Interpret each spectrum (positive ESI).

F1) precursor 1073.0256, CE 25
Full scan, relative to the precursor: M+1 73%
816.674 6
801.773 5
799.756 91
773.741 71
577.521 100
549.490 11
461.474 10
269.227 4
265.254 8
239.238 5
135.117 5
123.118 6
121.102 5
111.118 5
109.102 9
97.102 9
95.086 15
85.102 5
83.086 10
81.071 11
Ion formula C69H134NO6+; adduct and structure open. It comes off at 18.4 min.

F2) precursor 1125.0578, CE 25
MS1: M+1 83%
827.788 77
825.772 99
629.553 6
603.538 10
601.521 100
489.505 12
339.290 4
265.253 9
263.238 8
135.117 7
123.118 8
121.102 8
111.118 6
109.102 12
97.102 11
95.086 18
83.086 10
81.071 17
Tentative composition C73H138NO6+. It comes off at 18.4 min.

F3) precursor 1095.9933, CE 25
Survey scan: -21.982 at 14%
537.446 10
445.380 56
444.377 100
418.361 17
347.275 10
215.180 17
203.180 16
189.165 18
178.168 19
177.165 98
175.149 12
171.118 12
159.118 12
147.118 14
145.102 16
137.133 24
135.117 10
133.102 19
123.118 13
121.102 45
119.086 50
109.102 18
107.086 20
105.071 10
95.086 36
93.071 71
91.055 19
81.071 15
Small ions: 171.118 C13H15+, 159.118 C12H15+, 147.118 C11H15+, 145.102 C11H13+, 137.133 C10H17+, 135.117 C10H15+, 133.102 C10H13+, 123.118 C9H15+, 119.086 C9H11+, 109.102 C8H13+, 107.086 C8H11+, 105.071 C8H9+, 95.086 C7H11+, 93.071 C7H9+, 91.055 C7H7+, 81.071 C6H9+. Possible markers: 91.055 (benzyl or tropylium). It comes off at 18.3 min.

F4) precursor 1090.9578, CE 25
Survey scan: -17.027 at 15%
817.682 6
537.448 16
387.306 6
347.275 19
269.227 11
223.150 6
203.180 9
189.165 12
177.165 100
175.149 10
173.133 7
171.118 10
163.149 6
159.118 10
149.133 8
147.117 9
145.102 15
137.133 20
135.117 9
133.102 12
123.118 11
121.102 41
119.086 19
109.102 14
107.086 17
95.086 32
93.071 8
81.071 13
Small ions: 171.118 C13H15+, 163.149 C12H19+, 159.118 C12H15+, 149.133 C11H17+, 145.102 C11H13+, 137.133 C10H17+, 135.117 C10H15+, 133.102 C10H13+, 123.118 C9H15+, 119.086 C9H11+, 109.102 C8H13+, 107.086 C8H11+, 95.086 C7H11+, 93.071 C7H9+, 81.071 C6H9+. It comes off at 18.3 min.

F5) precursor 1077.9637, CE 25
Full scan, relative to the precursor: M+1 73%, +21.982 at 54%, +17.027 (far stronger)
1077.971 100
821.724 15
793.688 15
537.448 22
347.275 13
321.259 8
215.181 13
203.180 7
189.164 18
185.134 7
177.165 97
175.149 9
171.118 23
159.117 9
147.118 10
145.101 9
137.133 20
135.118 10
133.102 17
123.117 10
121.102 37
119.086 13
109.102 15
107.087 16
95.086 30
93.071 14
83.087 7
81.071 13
Small ions: 171.118 C13H15+, 147.118 C11H15+, 137.133 C10H17+, 135.118 C10H15+, 133.102 C10H13+, 123.117 C9H15+, 119.086 C9H11+, 109.102 C8H13+, 107.087 C8H11+, 95.086 C7H11+, 93.071 C7H9+, 83.087 C6H11+, 81.071 C6H9+. It comes off at 18.3 min.

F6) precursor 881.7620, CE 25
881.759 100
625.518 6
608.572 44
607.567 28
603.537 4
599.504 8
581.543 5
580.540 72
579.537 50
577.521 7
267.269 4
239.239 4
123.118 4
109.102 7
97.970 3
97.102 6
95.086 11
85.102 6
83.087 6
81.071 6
Small ions: 123.118 C9H15+, 109.102 C8H13+, 97.102 C7H13+, 95.086 C7H11+, 85.102 C6H13+, 83.087 C6H11+, 81.071 C6H9+. The spectrum may be mixed. It comes off at 18.3 min.

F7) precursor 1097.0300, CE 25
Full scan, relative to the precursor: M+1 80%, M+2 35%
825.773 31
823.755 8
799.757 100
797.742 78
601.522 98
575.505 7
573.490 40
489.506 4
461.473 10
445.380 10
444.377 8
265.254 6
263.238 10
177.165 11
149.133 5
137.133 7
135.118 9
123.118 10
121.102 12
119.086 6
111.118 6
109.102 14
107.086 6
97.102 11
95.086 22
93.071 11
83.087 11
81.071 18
Ion formula C71H134NO6+; adduct and structure open. It comes off at 18.3 min.

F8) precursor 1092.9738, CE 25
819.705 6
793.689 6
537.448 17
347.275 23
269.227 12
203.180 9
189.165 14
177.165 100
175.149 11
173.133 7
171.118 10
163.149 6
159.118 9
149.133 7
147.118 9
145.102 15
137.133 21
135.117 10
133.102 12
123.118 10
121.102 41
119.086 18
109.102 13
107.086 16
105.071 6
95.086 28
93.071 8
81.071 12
Small ions: 173.133 C13H17+, 171.118 C13H15+, 163.149 C12H19+, 159.118 C12H15+, 149.133 C11H17+, 147.118 C11H15+, 145.102 C11H13+, 137.133 C10H17+, 135.117 C10H15+, 133.102 C10H13+, 123.118 C9H15+, 119.086 C9H11+, 109.102 C8H13+, 107.086 C8H11+, 105.071 C8H9+, 95.086 C7H11+, 93.071 C7H9+, 81.071 C6H9+. It comes off at 18.4 min.

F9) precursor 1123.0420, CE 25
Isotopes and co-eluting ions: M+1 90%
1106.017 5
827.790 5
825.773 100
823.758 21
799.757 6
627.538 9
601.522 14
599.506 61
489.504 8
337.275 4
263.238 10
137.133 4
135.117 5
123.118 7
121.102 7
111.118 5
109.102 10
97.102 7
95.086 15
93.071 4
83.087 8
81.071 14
Ion formula C73H136NO6+; adduct and structure open. It comes off at 18.3 min.

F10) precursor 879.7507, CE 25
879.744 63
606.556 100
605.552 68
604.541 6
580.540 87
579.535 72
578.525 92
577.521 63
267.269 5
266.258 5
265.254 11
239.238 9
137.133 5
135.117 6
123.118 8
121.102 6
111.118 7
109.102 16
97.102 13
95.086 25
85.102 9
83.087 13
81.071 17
Small ions: 137.133 C10H17+, 135.117 C10H15+, 123.118 C9H15+, 111.118 C8H15+, 109.102 C8H13+, 97.102 C7H13+, 95.086 C7H11+, 85.102 C6H13+, 83.087 C6H11+, 81.071 C6H9+. The spectrum may be mixed. It comes off at 18.4 min.

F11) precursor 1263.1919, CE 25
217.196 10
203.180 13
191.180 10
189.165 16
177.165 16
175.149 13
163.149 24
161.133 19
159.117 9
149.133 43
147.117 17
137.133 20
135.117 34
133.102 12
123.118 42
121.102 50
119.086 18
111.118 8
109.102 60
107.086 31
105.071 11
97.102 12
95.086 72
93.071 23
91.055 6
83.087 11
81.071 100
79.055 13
Small ions: 163.149 C12H19+, 161.133 C12H17+, 149.133 C11H17+, 147.117 C11H15+, 137.133 C10H17+, 135.117 C10H15+, 133.102 C10H13+, 123.118 C9H15+, 119.086 C9H11+, 111.118 C8H15+, 109.102 C8H13+, 107.086 C8H11+, 105.071 C8H9+, 97.102 C7H13+, 95.086 C7H11+, 93.071 C7H9+, 91.055 C7H7+, 83.087 C6H11+, 81.071 C6H9+, 79.055 C6H7+. It comes off at 18.2 min.

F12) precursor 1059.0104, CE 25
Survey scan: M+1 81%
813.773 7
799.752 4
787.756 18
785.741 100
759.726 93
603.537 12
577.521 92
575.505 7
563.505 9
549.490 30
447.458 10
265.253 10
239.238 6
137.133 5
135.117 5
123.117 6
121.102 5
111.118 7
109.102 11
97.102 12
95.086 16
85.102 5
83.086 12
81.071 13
Tentative composition C68H132NO6+. It comes off at 18.4 min.

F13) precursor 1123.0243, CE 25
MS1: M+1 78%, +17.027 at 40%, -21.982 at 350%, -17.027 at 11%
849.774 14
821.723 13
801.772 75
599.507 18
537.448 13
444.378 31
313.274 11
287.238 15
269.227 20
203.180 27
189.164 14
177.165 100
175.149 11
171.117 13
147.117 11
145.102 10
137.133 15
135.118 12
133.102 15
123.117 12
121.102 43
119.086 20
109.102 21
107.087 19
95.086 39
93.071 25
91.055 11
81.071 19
Small ions: 147.117 C11H15+, 145.102 C11H13+, 135.118 C10H15+, 133.102 C10H13+, 123.117 C9H15+, 119.086 C9H11+, 109.102 C8H13+, 107.087 C8H11+, 95.086 C7H11+, 93.071 C7H9+, 91.055 C7H7+, 81.071 C6H9+. It comes off at 18.4 min.

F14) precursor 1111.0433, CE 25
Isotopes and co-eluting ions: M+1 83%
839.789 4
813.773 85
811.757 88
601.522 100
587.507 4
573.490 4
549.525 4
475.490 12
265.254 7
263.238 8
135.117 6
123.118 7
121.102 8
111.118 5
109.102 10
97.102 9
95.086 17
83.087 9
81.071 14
Ion formula C72H136NO6+; adduct and structure open. It comes off at 18.3 min.

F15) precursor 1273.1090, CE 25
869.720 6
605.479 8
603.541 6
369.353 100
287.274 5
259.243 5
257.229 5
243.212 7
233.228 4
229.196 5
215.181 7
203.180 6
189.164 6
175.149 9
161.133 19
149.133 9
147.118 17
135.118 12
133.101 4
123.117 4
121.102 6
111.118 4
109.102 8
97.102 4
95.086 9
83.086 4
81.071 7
Small ions: 161.133 C12H17+, 149.133 C11H17+, 147.118 C11H15+, 135.118 C10H15+, 109.102 C8H13+, 95.086 C7H11+, 81.071 C6H9+. It comes off at 18.3 min.

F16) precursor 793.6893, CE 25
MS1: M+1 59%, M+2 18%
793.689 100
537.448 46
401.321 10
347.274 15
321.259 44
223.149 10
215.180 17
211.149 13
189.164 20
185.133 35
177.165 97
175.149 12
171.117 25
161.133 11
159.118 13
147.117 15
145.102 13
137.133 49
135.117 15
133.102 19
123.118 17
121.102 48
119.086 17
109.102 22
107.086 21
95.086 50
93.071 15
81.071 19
Small ions: 161.133 C12H17+, 159.118 C12H15+, 147.117 C11H15+, 137.133 C10H17+, 135.117 C10H15+, 133.102 C10H13+, 123.118 C9H15+, 119.086 C9H11+, 109.102 C8H13+, 107.086 C8H11+, 95.086 C7H11+, 93.071 C7H9+, 81.071 C6H9+. It comes off at 18.3 min.

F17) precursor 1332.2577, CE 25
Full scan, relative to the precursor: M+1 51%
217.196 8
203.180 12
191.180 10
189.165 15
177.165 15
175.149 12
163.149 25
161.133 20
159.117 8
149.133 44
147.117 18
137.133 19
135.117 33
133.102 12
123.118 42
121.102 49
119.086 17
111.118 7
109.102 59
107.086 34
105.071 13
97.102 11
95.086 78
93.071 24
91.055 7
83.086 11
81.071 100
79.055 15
Small ions: 161.133 C12H17+, 149.133 C11H17+, 147.117 C11H15+, 137.133 C10H17+, 135.117 C10H15+, 133.102 C10H13+, 123.118 C9H15+, 119.086 C9H11+, 111.118 C8H15+, 109.102 C8H13+, 107.086 C8H11+, 105.071 C8H9+, 97.102 C7H13+, 95.086 C7H11+, 93.071 C7H9+, 91.055 C7H7+, 83.086 C6H11+, 81.071 C6H9+, 79.055 C6H7+. It comes off at 18.4 min.

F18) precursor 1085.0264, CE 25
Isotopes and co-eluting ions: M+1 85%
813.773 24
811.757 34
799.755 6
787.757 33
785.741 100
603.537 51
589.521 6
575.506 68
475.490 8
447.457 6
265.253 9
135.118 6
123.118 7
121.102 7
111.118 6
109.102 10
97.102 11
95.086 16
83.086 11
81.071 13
Tentative composition C70H134NO6+. It comes off at 18.3 min.
Peaks:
  81.071 C6H9+
  83.086 C6H11+
  95.086 C7H11+
  97.102 C7H13+
  109.102 C8H13+
  111.118 C8H15+
  123.118 C9H15+
  135.118 C10H15+
  475.490 C33H63O+
  603.537 C39H71O4+
  785.741 C52H97O4+
  787.757 C52H99O4+

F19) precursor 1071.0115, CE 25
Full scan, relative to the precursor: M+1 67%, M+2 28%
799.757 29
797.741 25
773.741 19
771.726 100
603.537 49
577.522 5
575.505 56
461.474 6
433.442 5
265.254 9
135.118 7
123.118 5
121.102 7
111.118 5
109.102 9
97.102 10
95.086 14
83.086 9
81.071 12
Tentative composition C69H132NO6+. It comes off at 18.3 min.

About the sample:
MS platform: Thermo Q Exactive Plus Orbitrap
Run type: pooled QC
Method: positive mode, reversed phase C18
Sample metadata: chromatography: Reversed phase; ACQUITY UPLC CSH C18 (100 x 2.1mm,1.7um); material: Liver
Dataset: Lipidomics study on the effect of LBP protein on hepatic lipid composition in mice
